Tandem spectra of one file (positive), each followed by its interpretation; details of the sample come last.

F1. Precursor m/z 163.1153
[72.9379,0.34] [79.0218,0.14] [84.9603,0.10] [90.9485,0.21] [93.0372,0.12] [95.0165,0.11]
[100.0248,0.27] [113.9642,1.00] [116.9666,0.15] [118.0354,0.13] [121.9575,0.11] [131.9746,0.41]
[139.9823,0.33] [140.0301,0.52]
Best ion formula, uncertain: C8H19OS+. The call may need more than this one scan. Much of the strong signal is not assigned to this ion. Observed at 2.0 min.

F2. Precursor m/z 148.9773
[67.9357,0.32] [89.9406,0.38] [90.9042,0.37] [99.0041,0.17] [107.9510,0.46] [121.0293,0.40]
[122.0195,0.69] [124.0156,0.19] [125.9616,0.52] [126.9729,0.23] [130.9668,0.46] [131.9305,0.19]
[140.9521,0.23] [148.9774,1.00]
Reads as inorganic or metal-containing ion. (p = 0.80). Observed at 2.0 min.

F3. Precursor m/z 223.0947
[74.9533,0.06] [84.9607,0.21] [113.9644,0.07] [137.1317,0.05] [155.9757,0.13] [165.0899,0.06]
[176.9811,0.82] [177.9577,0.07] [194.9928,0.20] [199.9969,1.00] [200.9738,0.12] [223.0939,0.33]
Best ion formula, uncertain: C10H16NaO4+. Much of the strong signal is not assigned to this ion. Observed at 2.0 min.

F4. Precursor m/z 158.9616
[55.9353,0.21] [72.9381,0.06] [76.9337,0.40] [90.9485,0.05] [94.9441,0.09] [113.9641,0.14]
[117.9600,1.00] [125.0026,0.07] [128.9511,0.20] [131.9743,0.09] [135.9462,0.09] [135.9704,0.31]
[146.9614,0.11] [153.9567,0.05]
Reads as inorganic or metal-containing ion. (p = 0.80). Observed at 2.1 min.

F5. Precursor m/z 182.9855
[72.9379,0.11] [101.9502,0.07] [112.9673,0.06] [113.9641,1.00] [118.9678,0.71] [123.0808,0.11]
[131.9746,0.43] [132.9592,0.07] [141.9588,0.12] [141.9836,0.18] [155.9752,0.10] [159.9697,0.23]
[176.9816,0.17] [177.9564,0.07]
Reads as inorganic or metal-containing ion. (p = 0.80). Observed at 2.1 min.

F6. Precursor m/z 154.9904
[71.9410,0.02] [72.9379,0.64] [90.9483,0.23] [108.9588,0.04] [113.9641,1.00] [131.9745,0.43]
Reads as inorganic or metal-containing ion. (p = 0.80). Observed at 2.1 min.

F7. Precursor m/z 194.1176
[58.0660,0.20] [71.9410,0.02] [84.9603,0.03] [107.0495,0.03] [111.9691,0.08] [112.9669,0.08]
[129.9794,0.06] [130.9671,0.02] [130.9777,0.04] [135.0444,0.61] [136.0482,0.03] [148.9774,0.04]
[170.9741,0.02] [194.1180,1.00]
Precursor loses C3H9N to 135.0444. C11H16NO2+; most likely C11H16NO2 as [M]+. No structure assigned. (p = 0.73). Observed at 2.1 min.
Structure candidates for C11H16NO2 [M]+, most likely first: (4-carboxyphenyl)methyl-trimethylazanium, C[N+](C)(C)Cc1ccc(C(=O)O)cc1 (0.32); none of these (0.68)

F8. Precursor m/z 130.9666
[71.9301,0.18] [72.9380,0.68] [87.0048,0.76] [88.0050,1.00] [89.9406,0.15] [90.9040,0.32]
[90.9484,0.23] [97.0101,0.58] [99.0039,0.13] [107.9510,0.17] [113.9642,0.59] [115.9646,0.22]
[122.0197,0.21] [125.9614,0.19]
Likely iron adduct ion: FeC2H5NO2+. This scan alone may not settle the call. (p = 0.95). Observed at 2.1 min.

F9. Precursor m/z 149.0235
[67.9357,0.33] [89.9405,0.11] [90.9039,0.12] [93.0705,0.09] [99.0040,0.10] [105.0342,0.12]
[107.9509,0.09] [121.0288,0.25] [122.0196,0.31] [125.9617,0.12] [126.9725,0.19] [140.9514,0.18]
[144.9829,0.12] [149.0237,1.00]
Precursor loses CO to 121.0288, CO2 to 105.0342. Best ion formula, uncertain: C8H5O3+. Observed at 2.1 min.

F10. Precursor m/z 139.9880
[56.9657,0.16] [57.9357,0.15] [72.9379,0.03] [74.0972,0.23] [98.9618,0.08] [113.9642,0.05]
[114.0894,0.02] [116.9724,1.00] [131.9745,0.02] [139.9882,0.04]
Reads as inorganic or metal-containing ion. This scan alone may not settle the call. (p = 0.78). Observed at 2.1 min.

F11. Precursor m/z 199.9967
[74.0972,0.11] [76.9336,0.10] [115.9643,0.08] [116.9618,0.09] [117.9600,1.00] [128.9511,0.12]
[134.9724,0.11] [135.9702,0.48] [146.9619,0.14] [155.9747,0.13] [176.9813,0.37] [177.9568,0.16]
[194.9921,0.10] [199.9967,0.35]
Reads as inorganic or metal-containing ion. (p = 0.80). Observed at 2.1 min.

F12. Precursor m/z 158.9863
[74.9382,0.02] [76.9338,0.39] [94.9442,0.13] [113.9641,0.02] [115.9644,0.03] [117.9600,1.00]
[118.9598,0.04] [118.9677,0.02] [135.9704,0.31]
Reads as inorganic or metal-containing ion. (p = 0.80). Observed at 2.2 min.

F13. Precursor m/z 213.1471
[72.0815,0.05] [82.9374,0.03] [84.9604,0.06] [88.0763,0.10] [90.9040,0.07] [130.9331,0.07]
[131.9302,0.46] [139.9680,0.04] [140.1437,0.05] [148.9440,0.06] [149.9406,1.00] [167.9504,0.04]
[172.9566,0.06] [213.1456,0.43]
Reads as inorganic or metal-containing ion. (p = 0.80). Observed at 2.2 min.

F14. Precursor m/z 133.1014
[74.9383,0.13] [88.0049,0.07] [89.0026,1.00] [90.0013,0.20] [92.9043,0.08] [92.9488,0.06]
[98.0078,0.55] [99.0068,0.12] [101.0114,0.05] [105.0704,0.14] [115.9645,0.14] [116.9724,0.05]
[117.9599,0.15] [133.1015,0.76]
Precursor loses C2H4 to 105.0704. Best ion formula, uncertain: C10H13+. Much of the strong signal is not assigned to this ion. Observed at 2.3 min.

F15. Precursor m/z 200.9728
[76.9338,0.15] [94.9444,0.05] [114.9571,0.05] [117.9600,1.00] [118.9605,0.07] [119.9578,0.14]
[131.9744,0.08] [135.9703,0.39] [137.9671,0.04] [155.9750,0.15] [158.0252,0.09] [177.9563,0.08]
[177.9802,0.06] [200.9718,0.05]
Reads as inorganic or metal-containing ion. (p = 0.80). Observed at 2.3 min.

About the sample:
Acquired on: Q Exactive
This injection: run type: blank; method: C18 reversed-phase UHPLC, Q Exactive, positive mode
Data set: Lab Serum Samples - No Phree Kit 020520
Tags: mouse, serum
